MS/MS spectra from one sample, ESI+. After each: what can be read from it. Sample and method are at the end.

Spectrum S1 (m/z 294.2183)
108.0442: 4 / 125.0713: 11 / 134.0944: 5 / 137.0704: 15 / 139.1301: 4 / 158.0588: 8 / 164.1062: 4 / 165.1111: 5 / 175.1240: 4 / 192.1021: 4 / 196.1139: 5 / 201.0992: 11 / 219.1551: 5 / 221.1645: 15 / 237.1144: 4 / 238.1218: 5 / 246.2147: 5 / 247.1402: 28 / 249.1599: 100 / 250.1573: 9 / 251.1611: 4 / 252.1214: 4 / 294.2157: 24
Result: Neutral losses: C2H7N to 249.1599. Small ions: 137.0704 C7H9N2O+. Retention 12.3 min.

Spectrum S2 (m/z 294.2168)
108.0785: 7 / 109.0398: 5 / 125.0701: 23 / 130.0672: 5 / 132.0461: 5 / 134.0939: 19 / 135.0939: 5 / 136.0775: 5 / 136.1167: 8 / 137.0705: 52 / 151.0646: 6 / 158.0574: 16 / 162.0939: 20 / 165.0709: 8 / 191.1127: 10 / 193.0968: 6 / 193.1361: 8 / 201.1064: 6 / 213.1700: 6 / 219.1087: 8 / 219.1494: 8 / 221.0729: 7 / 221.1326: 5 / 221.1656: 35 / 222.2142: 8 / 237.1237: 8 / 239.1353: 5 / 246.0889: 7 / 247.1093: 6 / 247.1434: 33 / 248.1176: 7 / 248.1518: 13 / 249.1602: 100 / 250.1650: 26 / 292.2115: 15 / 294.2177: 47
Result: Small ions: 137.0705 C7H9N2O+, 109.0398 C5H5N2O+. Retention 11.2 min.

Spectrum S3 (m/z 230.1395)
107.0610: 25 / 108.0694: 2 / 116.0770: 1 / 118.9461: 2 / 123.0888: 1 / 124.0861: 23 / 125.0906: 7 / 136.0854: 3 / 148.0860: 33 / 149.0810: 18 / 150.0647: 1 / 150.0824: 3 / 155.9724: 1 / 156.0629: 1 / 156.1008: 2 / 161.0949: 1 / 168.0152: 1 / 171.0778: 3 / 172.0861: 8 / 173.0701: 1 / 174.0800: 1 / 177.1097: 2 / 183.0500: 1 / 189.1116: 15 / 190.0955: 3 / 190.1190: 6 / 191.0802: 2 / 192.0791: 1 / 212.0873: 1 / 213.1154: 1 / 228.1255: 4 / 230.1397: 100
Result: Ion formula probably C12H16N5+. A better scan would help confirm this. Estimated probability 0.69. Retention 13.1 min.
Assigned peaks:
- 230.1397 C12H16N5+ (precursor)
- 189.1116 C10H13N4+ (C2H3N lost)
- 172.0861 C10H10N3+ (C2H6N2 lost)
- 149.0810 C7H9N4+ (C5H7N lost)
- 148.0860 C8H10N3+ (C4H6N2 lost)
- 136.0854 C7H10N3+ (C5H6N2 lost)
- 124.0861 C6H10N3+ (C6H6N2 lost)

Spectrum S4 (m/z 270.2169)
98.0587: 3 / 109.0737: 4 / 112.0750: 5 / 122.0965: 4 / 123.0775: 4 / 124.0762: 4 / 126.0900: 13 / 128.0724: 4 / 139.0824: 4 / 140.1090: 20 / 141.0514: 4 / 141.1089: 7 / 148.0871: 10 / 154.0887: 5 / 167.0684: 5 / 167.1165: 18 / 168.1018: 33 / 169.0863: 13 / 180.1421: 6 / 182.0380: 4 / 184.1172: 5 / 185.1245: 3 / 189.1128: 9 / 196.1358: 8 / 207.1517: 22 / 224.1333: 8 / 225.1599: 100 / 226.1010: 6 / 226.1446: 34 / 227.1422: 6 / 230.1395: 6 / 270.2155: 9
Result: Ion formula probably C14H28N3O2+. A better scan would help confirm this. Retention 11.4 min.

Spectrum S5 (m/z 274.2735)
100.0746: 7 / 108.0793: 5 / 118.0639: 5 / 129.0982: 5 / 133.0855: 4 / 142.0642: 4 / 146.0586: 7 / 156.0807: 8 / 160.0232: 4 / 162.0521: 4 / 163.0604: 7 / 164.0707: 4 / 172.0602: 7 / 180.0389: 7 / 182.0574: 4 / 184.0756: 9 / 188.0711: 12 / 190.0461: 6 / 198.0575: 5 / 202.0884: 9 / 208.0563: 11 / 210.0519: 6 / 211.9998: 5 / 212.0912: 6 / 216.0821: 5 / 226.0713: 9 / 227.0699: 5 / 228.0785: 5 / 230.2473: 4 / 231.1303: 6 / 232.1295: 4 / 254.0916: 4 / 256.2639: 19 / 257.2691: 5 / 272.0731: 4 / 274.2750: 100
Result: No confident match or formula. Retention 13.1 min.

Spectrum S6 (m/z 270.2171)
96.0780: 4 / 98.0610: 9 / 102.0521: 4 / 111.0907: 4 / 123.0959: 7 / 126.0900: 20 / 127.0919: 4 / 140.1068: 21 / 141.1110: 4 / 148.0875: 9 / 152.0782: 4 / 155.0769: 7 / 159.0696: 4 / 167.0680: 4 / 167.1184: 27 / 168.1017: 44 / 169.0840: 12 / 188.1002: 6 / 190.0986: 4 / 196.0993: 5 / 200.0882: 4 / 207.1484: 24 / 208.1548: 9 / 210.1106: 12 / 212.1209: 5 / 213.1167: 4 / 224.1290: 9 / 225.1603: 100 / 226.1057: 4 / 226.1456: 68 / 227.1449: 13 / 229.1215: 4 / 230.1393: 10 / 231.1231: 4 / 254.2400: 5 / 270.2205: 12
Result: Ion formula probably C14H28N3O2+. A better scan would help confirm this. Retention 13.0 min.

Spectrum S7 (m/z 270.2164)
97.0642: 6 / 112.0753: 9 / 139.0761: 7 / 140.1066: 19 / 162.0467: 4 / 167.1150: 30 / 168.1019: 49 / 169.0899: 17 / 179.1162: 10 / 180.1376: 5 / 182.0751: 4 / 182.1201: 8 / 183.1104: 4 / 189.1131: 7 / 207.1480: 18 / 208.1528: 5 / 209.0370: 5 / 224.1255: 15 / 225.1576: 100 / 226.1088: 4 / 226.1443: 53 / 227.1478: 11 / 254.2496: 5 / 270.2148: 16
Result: Ion formula probably C14H28N3O2+. A better scan would help confirm this. Retention 11.9 min.

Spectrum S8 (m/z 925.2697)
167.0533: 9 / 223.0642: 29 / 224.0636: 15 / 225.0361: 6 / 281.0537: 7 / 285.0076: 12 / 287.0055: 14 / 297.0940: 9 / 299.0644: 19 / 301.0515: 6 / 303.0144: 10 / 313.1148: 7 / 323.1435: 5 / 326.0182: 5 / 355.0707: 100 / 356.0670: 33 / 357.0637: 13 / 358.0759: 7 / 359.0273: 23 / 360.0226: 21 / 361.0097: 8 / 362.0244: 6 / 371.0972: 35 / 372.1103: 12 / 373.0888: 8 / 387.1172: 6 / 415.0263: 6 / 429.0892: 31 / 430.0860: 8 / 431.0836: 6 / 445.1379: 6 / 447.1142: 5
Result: Reads as siloxane background ion. Estimated probability 0.95. Retention 12.3 min.

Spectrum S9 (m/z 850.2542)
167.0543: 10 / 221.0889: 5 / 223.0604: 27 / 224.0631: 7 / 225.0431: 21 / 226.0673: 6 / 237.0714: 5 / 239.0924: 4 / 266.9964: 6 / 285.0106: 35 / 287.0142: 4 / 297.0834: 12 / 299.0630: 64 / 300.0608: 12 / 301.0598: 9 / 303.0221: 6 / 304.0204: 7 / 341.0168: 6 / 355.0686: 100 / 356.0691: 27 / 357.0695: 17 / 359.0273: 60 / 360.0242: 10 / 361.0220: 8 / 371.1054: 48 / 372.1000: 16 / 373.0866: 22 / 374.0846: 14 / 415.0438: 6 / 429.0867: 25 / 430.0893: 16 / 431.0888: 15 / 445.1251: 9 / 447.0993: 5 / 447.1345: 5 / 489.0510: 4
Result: Reads as siloxane background ion. Estimated probability 0.95. Retention 11.6 min.

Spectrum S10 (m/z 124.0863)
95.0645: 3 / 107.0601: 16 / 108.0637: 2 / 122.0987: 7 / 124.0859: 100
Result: Ion C6H10N3+, likely [M+H]+ of C6H9N3; structure open. Estimated probability 0.83. Retention 13.1 min.
Assigned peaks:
- 124.0859 C6H10N3+ (precursor)
- 107.0601 C6H7N2+ (NH3 lost)
Possible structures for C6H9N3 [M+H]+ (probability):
- benzene-1,3,5-triamine, Nc1cc(N)cc(N)c1 (30%)
- benzene-1,2,4-triamine, Nc1ccc(N)c(N)c1 (6%)
- other (64%)

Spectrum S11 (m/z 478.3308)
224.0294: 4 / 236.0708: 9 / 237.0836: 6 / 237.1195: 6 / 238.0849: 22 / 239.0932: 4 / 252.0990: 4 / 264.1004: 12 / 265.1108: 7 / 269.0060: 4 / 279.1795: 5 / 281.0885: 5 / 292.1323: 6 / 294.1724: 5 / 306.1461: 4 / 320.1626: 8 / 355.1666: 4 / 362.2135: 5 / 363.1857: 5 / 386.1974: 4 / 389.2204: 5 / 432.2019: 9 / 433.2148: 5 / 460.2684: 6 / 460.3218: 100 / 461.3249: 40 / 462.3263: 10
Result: Ion formula probably C31H44NO3+. A better scan would help confirm this. Retention 12.2 min.

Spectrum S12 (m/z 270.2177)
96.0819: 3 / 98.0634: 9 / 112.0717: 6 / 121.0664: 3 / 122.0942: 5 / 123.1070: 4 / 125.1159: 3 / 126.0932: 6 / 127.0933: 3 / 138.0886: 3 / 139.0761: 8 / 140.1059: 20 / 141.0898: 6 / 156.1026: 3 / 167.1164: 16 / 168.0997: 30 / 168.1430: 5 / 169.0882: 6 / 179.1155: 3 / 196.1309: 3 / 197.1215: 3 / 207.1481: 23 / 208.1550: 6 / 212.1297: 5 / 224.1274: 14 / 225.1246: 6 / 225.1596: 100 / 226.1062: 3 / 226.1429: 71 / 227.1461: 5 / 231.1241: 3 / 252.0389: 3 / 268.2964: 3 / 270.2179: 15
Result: Ion formula probably C14H28N3O2+. This spectrum alone may not be enough to confirm it. Estimated probability 0.57. Retention 12.4 min.
Assigned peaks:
- 270.2179 C14H28N3O2+ (precursor)
- 225.1596 C12H21N2O2+ (C2H7N lost)
- 207.1481 C12H19N2O+ (C2H9NO lost)
- 167.1164 C9H15N2O+ (C5H13NO lost)
- 141.0898 C8H13O2+ (C6H15N3 lost)
- 140.1059 C8H14NO+ (C6H14N2O lost)

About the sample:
Species: Staphylococcus aureus
Acquired on: maXis
Time: day 6
Medium: BHI broth, anaerobic
Extract: methanol-water (4:1)
Treatment: monoculture
Material: culture supernatant
Strain: JE2
Data set: C.acnes and S.aureus BHI coculture
